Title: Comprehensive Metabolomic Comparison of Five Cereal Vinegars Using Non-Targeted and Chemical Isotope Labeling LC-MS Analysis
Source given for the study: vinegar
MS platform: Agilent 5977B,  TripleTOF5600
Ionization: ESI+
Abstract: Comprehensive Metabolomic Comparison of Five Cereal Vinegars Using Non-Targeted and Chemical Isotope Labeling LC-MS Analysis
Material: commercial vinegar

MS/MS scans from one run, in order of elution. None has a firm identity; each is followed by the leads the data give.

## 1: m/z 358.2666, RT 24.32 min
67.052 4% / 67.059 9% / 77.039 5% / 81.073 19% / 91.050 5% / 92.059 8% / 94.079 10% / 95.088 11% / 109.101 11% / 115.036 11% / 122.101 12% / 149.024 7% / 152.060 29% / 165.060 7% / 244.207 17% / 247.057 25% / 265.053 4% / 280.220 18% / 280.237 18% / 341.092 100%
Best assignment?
Composition C20H37O5+; not identified further. What was isolated is the M+1 isotope of that ion.

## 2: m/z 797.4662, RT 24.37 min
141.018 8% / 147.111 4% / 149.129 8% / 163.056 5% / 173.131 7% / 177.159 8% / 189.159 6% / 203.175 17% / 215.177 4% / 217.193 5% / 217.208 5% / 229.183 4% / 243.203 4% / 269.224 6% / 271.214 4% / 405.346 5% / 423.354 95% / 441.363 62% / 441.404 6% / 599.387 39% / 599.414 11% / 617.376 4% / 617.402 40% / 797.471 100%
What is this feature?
Tentative composition C42H69O14+. This scan alone may not settle the call.

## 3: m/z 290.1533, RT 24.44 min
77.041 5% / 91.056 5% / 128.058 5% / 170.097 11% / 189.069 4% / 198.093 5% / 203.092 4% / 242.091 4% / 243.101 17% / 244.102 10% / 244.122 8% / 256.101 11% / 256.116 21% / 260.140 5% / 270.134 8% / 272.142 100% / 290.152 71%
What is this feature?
Tentative composition C20H20NO+. (p = 0.57).
Peaks: m/z 170.097 C12H12N+; m/z 189.069 C15H9+; m/z 272.142 C20H18N+ (loss of H2O); m/z 290.152 precursor

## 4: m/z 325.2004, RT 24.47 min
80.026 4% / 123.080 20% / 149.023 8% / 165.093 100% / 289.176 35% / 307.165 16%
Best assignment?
Tentative composition C18H29O5+. The call may need more than this one scan.

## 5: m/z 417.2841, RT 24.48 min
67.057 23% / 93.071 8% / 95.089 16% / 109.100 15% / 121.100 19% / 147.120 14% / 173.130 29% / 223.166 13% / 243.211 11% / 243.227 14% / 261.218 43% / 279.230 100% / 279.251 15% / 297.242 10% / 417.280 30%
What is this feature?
[M+H]+ of C22H40O7; a weak lead is Agaric Acid, CCCCCCCCCCCCCCCCC(C(=O)O)C(O)(CC(=O)O)C(=O)O or something close to it. Some main peaks are unassigned, so the spectrum may be mixed.

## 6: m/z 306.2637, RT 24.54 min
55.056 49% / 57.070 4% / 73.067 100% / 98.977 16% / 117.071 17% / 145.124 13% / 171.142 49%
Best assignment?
Small ions: 145.124 C8H17O2+.

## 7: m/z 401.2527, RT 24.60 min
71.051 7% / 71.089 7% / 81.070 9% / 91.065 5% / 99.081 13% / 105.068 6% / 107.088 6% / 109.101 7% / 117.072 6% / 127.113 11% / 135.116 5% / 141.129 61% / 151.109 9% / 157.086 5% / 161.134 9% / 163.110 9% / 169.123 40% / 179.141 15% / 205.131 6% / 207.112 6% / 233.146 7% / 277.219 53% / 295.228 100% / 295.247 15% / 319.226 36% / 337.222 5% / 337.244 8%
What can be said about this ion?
Tentative composition C21H37O7+. This scan alone may not settle the call. (p = 0.76).
Peaks: m/z 81.070 C6H9+; m/z 99.081 C6H11O+; m/z 109.101 C8H13+; m/z 127.113 C8H15O+; m/z 135.116 C10H15+; m/z 141.129 C9H17O+; m/z 157.086 C8H13O3+; m/z 169.123 C10H17O2+; m/z 295.228 C18H31O3+; m/z 319.226 C20H31O3+ (loss of CH6O4); m/z 337.222 C16H33O7+ (loss of C5H4)

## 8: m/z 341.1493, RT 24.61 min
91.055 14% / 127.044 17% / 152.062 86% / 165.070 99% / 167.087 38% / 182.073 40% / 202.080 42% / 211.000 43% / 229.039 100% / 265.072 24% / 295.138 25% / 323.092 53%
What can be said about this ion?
Tentative composition C19H21N2O4+. (p = 0.55).
Peaks: m/z 91.055 C7H7+; m/z 152.062 C12H8+•; m/z 165.070 C13H9+; m/z 182.073 C13H10O+•; m/z 229.039 C12H7NO4+•; m/z 265.072 C16H11NO3+•

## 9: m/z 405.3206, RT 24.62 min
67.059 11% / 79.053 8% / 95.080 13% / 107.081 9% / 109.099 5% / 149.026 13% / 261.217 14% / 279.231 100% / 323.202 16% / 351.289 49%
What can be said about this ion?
Mass differences fit 3 H2O to 351.289. Small ions: 107.081 C3H11N2O2+.

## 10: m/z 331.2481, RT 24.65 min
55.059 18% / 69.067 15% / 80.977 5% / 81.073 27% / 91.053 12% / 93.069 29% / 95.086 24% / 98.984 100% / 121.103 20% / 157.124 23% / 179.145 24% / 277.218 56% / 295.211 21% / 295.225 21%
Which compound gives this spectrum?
Mass differences fit 3 H2O to 277.218. Small ions: 95.086 C7H11+.

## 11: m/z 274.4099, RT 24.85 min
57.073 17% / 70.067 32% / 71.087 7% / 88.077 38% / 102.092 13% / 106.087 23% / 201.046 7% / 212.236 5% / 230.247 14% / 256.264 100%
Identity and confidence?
Small ions: 71.087 C5H11+.

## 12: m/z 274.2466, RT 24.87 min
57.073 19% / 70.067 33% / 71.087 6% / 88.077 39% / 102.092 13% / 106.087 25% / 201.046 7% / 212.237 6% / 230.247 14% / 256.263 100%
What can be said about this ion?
Unassigned.

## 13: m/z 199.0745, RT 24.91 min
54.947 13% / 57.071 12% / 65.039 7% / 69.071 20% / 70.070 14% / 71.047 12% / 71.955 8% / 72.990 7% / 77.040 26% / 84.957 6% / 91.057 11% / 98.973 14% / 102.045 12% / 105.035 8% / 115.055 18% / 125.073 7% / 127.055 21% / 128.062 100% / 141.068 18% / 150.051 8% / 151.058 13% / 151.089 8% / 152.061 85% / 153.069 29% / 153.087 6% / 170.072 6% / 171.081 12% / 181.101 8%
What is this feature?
Tentative composition C13H11O2+. The call may need more than this one scan.

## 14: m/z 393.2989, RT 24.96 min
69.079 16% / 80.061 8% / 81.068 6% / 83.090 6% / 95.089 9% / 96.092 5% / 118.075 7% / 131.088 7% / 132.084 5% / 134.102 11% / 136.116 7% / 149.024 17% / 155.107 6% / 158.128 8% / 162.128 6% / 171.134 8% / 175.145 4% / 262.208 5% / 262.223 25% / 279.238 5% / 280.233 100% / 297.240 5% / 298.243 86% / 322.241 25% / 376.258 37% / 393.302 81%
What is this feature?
Small ions: 162.128 C11H16N+, 158.128 C7H16N3O+.

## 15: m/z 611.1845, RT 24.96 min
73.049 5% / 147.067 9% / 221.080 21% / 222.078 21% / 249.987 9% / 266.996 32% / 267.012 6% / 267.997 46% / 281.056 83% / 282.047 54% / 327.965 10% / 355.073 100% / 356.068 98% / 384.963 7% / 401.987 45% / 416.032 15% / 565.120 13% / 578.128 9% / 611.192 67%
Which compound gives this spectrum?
Reads as siloxane background ion. (p = 0.95)
